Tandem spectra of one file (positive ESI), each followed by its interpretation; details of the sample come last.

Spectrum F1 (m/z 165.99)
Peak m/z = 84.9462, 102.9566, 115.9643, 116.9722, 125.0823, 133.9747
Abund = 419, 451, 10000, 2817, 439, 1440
Likely inorganic or metal-containing ion. Estimated probability 0.80. Eluted at 8.0 min.

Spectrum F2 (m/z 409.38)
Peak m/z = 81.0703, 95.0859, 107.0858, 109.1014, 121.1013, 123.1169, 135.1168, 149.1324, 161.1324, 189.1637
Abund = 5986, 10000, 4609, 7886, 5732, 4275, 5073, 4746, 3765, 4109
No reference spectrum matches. Formula: undetermined. Fragments with one fitting formula: 149.1324 C11H17+, 109.1014 C8H13+, 107.0858 C8H11+, 95.0859 C7H11+, 81.0703 C6H9+. Eluted at 8.0 min.

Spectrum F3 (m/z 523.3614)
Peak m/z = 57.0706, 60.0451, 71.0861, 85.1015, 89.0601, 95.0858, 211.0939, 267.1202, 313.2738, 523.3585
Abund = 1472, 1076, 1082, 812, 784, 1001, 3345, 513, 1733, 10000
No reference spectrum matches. Formula: undetermined. Fragments with one fitting formula: 95.0858 C7H11+, 89.0601 C4H9O2+, 85.1015 C6H13+, 71.0861 C5H11+. Often a marker: 89.0601 (polyethylene glycol unit); isomers are possible. Eluted at 7.9 min.

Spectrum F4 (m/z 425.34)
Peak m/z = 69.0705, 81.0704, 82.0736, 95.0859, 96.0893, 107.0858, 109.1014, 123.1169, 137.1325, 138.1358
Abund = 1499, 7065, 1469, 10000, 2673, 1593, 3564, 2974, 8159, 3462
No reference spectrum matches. Formula: undetermined. Fragments with one fitting formula: 137.1325 C10H17+, 123.1169 C9H15+, 109.1014 C8H13+, 95.0859 C7H11+, 81.0704 C6H9+. Eluted at 7.9 min.

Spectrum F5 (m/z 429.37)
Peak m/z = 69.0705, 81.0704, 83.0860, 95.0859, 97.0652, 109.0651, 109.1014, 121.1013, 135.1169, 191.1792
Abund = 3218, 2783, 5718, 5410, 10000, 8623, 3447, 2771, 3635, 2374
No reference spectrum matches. Formula: undetermined. Fragments with one fitting formula: 109.1014 C8H13+, 109.0651 C7H9O+, 97.0652 C6H9O+, 95.0859 C7H11+, 83.0860 C6H11+. Eluted at 7.8 min.

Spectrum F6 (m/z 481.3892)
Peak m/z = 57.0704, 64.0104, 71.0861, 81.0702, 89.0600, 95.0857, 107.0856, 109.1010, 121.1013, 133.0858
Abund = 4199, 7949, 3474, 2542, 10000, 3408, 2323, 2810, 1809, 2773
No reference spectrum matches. Formula: undetermined. Fragments with one fitting formula: 109.1010 C8H13+, 95.0857 C7H11+, 89.0600 C4H9O2+, 71.0861 C5H11+, 57.0704 C4H9+. Often a marker: 89.0600 (polyethylene glycol unit); isomers are possible. Eluted at 8.0 min.

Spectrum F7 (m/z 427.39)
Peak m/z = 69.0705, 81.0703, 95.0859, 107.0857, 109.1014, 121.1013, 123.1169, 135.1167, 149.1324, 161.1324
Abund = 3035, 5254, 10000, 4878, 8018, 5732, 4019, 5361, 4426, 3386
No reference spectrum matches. Formula: undetermined. Fragments with one fitting formula: 149.1324 C11H17+, 109.1014 C8H13+, 107.0857 C8H11+, 95.0859 C7H11+, 81.0703 C6H9+. Eluted at 8.0 min.

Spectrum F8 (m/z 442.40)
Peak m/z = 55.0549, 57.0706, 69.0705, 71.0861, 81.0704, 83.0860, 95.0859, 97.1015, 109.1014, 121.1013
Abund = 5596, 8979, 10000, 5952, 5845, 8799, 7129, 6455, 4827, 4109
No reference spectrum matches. Formula: undetermined. Fragments with one fitting formula: 97.1015 C7H13+, 95.0859 C7H11+, 83.0860 C6H11+, 71.0861 C5H11+, 69.0705 C5H9+. Eluted at 7.9 min.

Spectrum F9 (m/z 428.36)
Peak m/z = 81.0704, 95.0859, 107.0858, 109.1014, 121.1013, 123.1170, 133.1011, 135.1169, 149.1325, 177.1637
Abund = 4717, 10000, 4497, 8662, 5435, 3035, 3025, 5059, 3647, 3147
Likely formula C29H46O2 ([M+H]+, ion C29H47O2+). The selected precursor is its M+1 isotope peak. Estimated probability 0.71. Eluted at 8.0 min.

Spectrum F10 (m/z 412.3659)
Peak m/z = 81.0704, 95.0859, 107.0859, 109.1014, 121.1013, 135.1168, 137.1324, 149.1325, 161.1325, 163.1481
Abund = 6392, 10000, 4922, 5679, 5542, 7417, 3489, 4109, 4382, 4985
Likely formula C29H46O ([M+H]+, ion C29H47O+). Class: Steroids and steroid derivatives. The selected precursor is its M+1 isotope peak. Estimated probability 0.79. Eluted at 8.0 min.

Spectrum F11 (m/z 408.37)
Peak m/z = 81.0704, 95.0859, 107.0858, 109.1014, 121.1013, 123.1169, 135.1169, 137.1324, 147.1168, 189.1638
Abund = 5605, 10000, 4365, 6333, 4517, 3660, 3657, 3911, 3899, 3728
The ion is C30H47+. The selected precursor is its M+1 isotope peak. Estimated probability 0.92. Eluted at 7.9 min.

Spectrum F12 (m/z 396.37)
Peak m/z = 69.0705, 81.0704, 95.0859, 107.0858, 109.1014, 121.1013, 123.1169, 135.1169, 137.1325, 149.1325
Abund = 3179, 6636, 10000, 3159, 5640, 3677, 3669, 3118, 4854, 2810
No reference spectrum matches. Formula: undetermined. Fragments with one fitting formula: 137.1325 C10H17+, 123.1169 C9H15+, 109.1014 C8H13+, 95.0859 C7H11+, 81.0704 C6H9+. Eluted at 7.9 min.

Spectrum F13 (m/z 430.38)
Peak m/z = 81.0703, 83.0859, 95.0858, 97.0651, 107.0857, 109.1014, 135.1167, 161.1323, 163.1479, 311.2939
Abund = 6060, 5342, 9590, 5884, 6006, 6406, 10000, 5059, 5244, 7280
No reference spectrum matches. Formula: undetermined. Fragments with one fitting formula: 109.1014 C8H13+, 107.0857 C8H11+, 97.0651 C6H9O+, 95.0858 C7H11+, 81.0703 C6H9+. Eluted at 8.0 min.

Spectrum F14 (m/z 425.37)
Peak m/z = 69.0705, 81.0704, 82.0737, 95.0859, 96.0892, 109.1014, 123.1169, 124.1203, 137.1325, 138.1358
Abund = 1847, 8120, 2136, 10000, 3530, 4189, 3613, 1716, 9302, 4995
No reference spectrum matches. Formula: undetermined. Fragments with one fitting formula: 137.1325 C10H17+, 123.1169 C9H15+, 109.1014 C8H13+, 95.0859 C7H11+, 81.0704 C6H9+. Eluted at 7.9 min.

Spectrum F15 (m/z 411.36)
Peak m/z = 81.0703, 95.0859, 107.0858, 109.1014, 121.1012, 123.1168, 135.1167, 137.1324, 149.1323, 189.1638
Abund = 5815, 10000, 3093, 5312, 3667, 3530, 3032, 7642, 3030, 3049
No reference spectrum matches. Formula: undetermined. Fragments with one fitting formula: 137.1324 C10H17+, 123.1168 C9H15+, 109.1014 C8H13+, 95.0859 C7H11+, 81.0703 C6H9+. Eluted at 7.9 min.

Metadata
Sample origin: Euphorbiaceae
Mass spectrometer: Q-Exactive Plus
Preparation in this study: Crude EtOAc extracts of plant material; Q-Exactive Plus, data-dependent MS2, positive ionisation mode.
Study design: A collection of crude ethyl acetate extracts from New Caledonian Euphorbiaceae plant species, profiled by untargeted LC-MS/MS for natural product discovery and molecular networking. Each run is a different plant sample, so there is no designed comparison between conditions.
Extract: ethyl acetate
Material: plant crude extract
Setting: New Caledonia
Method: Q-Exactive Plus, ddMS2, positive mode
Project: New Caledonian Euphorbiaceae part1
MassIVE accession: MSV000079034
